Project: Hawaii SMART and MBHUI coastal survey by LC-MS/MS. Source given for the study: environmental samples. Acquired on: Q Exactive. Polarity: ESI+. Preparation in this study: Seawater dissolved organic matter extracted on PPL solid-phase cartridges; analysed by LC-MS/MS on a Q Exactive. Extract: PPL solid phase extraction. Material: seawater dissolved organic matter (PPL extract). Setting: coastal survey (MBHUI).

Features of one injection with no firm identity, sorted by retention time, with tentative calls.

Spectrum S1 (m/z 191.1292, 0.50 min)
79.055 3 C6H7+
81.045 3 C4H5N2+
83.061 4 C4H7N2+
84.960 3
91.055 4 C7H7+
93.071 3 C7H9+ loss of C3H6N4
95.061 3 C5H7N2+ loss of C5H8N2
105.070 3 C8H9+ loss of C2H6N4
107.049 3
107.086 5 C8H11+ loss of C2H4N4
109.076 3 C6H9N2+ loss of C4H6N2
119.086 6
121.101 5
123.092 4 C7H11N2+ loss of C3H4N2
131.085 5
145.065 5
145.101 13
149.096 7 C8H11N3+•
164.119 9 C9H14N3+ loss of HCN
173.060 3
173.096 8
173.133 4
191.129 100 precursor
Call: Best ion formula, uncertain: C10H15N4+. This spectrum alone may not be enough to confirm it. Estimated probability 0.83.
Chance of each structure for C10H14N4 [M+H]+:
0.47 1-(4-imidazol-1-ylbutyl)imidazole, c1cn(CCCCn2ccnc2)cn1
0.04 2-[4-(1H-imidazol-2-yl)butyl]-1H-imidazole, c1c[nH]c(CCCCc2ncc[nH]2)n1
0.49 something else

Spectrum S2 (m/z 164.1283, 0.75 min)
82.014 1
88.076 1 C4H10NO+ loss of C3H8O2
99.004 1
100.025 2
102.092 16 C5H12NO+ loss of C2H6O2
104.901 1
113.019 2
120.003 1
120.102 21 C5H14NO2+ loss of C2H4O
122.019 3
132.004 2
150.014 3
164.128 100 precursor
Call: Tentatively tris(2-hydroxyethyl)-methylazanium, C[N+](CCO)(CCO)CCO (C7H18NO3, [M]+). Estimated probability 0.66.
Chance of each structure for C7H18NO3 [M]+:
0.66 tris(2-hydroxyethyl)-methylazanium, C[N+](CCO)(CCO)CCO
0.03 1-hydroxyethyl-bis(2-hydroxyethyl)-methylazanium, CC(O)[N+](C)(CCO)CCO
0.31 something else

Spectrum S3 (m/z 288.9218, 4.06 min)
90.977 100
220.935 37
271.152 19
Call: Likely inorganic or metal-containing ion. Estimated probability 0.65.

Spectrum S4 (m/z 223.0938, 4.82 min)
79.055 3 C6H7+
81.070 3 C6H9+
91.055 2 C7H7+
93.070 3 C7H9+
95.049 6 C6H7O+
95.086 4 C7H11+
99.044 5 C5H7O2+
107.049 3 C7H7O+
107.086 6 C8H11+
109.065 4 C7H9O+
113.059 3 C6H9O2+
121.065 3 C8H9O+
121.101 5 C9H13+
123.080 7 C8H11O+
129.070 3 C10H9+ loss of H7NaO4
131.086 6 C10H11+ loss of H5NaO4
133.101 2
135.081 3 C9H11O+ loss of CH5NaO3
139.075 4 C8H11O2+ loss of C2H5NaO2
145.101 5
147.009 2
147.080 4
159.117 6
161.095 3
163.112 13
165.091 5 C10H13O2+ loss of H3NaO2
177.091 8
177.127 7
181.122 3
187.112 4
205.083 3
205.121 5
223.093 100 precursor
Call: Best ion formula, uncertain: C10H16NaO4+. Estimated probability 0.59.

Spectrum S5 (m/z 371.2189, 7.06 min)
87.056 4 C3H7N2O+
95.050 6 C6H7O+
97.065 3
106.066 100 C7H8N+
111.044 3
121.101 4
131.086 4 C10H11+
132.045 4
140.985 3
190.123 4
192.114 13 C10H14N3O+
199.123 73 C13H15N2+
225.102 17 C14H13N2O+
285.171 81 C16H21N4O+ loss of C3H6N2O
311.149 19
359.100 4
371.222 13 precursor
Call: Tentatively CN(C)NC(=O)Nc1ccc(Cc2ccc(NC(=O)NN(C)C)cc2)cc1 (C19H26N6O2, [M+H]+). Likely class: Benzene and substituted derivatives. Estimated probability 0.53.
Chance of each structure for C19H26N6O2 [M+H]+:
0.53 CN(C)NC(=O)Nc1ccc(Cc2ccc(NC(=O)NN(C)C)cc2)cc1
0.05 CN(C)NC(=O)Nc1ccccc1Cc1ccccc1NC(=O)NN(C)C
0.42 something else

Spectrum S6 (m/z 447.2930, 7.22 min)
89.060 11 C4H9O2+
103.076 18 C5H11O2+
121.102 1 C9H13+
145.123 3 C8H17O2+
149.096 1 C10H13O+
151.035 1
333.319 1
442.147 1
447.293 100 precursor
Call: Likely PPG (7), CC(O)COC(C)COC(C)COC(C)COC(C)COC(C)COC(C)CO or a close isomer (C21H44O8, [M+Na]+). This ion alone may not settle the call. Estimated probability 0.70.

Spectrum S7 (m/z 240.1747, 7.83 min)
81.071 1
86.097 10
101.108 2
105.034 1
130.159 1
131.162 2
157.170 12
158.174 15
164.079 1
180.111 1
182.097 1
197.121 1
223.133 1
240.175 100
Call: Fragments with one fitting formula: 130.159 C8H20N+, 86.097 C5H12N+. Often a marker: 86.097 (leucine or isoleucine immonium); isomers are possible. No formula scored well. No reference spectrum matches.

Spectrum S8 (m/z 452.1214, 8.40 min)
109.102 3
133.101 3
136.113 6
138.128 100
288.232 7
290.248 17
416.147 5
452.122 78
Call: Fragments with one fitting formula: 138.128 C9H16N+, 136.113 C9H14N+. No formula scored well. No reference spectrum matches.

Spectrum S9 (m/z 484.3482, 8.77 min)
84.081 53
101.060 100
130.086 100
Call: Fragments with one fitting formula: 130.086 C6H12NO2+, 101.060 C5H9O2+, 84.081 C5H10N+. Often a marker: 84.081 (lysine or pipecolate immonium); isomers are possible. Candidate ion formulas, none certain: C23H50NO9+ (97% of fragment height). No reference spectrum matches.

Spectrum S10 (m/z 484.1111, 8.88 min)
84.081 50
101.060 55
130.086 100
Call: Fragments with one fitting formula: 130.086 C6H12NO2+, 101.060 C5H9O2+, 84.081 C5H10N+. Often a marker: 84.081 (lysine or pipecolate immonium); isomers are possible. No formula scored well. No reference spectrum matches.

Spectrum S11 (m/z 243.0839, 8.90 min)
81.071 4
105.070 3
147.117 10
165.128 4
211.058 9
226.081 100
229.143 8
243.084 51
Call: Candidate ion formulas, none certain: C15H15OS+ (76% of fragment height); C9H16NaO6+ (60% of fragment height). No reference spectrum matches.

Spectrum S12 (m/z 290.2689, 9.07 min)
86.060 2
88.076 10 C4H10NO+
89.060 2
118.086 3 C5H12NO2+
122.082 6 C4H12NO3+
151.097 2
163.112 2
181.123 2
191.107 3
209.117 2
227.129 4
241.144 2
242.248 52 C15H32NO+ loss of CH4O2
272.234 5
272.261 3
290.270 100 precursor
Call: Ion C16H36NO3+, likely [M+H]+ of C16H35NO3; structure open. Likely class: Organonitrogen compounds. Estimated probability 0.76.
Chance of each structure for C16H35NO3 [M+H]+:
0.46 N,N-bis(2-hydroxyethyl)dodecan-1-amine oxide, CCCCCCCCCCCC[N+]([O-])(CCO)CCO
0.54 something else

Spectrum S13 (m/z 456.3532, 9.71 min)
81.070 9 C6H9+
83.050 6 C5H7O+
89.060 100 C4H9O2+
91.055 5 C7H7+
93.070 8 C7H9+
95.086 8 C7H11+
105.070 4 C8H9+
107.086 7 C8H11+
109.102 8 C8H13+
113.060 6 C6H9O2+
117.070 4
117.092 6 C6H13O2+
119.086 7 C9H11+
121.101 5 C9H13+
123.081 4
123.117 6 C9H15+
125.060 13 C7H9O2+
125.096 4 C8H13O+
128.144 8
133.086 52 C6H13O3+
135.081 8 C9H11O+
139.076 5 C8H11O2+
140.107 6
142.087 18
142.159 4
145.102 8 C11H13+
147.117 5 C11H15+
173.117 4 C9H17O3+
173.131 5
177.112 14 C8H17O4+
182.877 4
183.138 6 C11H19O2+
279.233 6
327.201 5
358.348 8
439.325 6
Call: Ion C22H50NO8+, likely [M+NH4]+ of C22H46O8; structure open. Estimated probability 0.89.
Chance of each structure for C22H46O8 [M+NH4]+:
0.28 CCCCCCCCOCCOCCOCCOCCOCCOCCOCCO
0.03 CCCCC(CC)COCCOCCOCCOCCOCCOCCOCCO
0.69 something else

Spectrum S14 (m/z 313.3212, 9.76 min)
81.071 5 C6H9+
95.086 6 C7H11+
121.101 3
127.112 6 C8H15O+
128.115 3
155.143 5 C10H19O+
156.146 3
268.263 100 C17H34NO+ loss of C2H7N
295.227 6
313.322 45 precursor
Call: [M+H]+ of C19H40N2O; a weak lead is N-[3-(dimethylamino)propyl]tetradecanamide, CCCCCCCCCCCCCC(=O)NCCCN(C)C or something close to it. This scan alone may not settle the call. Estimated probability 0.60.
Chance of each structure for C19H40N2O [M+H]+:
0.60 N-[3-(dimethylamino)propyl]tetradecanamide, CCCCCCCCCCCCCC(=O)NCCCN(C)C
0.40 something else

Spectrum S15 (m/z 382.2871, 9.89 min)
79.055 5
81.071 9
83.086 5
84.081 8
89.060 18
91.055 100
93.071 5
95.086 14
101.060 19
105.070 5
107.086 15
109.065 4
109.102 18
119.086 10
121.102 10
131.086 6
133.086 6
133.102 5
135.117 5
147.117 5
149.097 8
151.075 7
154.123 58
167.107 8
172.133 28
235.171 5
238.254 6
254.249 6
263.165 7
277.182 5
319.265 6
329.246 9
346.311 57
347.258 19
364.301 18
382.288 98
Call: Mass differences fit HCl to 346.311. Fragments with one fitting formula: 172.133 C9H18NO2+, 167.107 C10H15O2+, 154.123 C9H16NO+, 149.097 C10H13O+, 147.117 C11H15+, 133.102 C10H13+, 133.086 C6H13O3+, 131.086 C10H11+, 121.102 C9H13+, 119.086 C9H11+, 109.102 C8H13+, 107.086 C8H11+, 105.070 C8H9+, 101.060 C5H9O2+, 95.086 C7H11+, 93.071 C7H9+, 91.055 C7H7+, 89.060 C4H9O2+, 84.081 C5H10N+. Often a marker: 91.055 (benzyl or tropylium), 89.060 (polyethylene glycol unit); isomers are possible. No formula scored well. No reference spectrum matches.

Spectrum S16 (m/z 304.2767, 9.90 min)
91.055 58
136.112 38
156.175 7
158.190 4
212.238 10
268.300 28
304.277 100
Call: Best ion formula, uncertain: C18H39ClN+.
